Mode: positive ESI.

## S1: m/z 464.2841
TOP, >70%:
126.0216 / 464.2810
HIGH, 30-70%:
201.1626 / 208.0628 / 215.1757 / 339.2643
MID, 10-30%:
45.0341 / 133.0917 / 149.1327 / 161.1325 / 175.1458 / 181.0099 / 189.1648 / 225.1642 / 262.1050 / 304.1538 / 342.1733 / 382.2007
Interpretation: By mass alone: 161.1325 C12H17+, 149.1327 C11H17+, 45.0341 C2H5O+.

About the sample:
Organism or sample type: Homo sapiens
Mass spectrometer: 6545 Q-TOF LC/MS
Title: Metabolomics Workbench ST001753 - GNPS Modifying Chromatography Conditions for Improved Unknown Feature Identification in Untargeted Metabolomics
Tags: GNPS
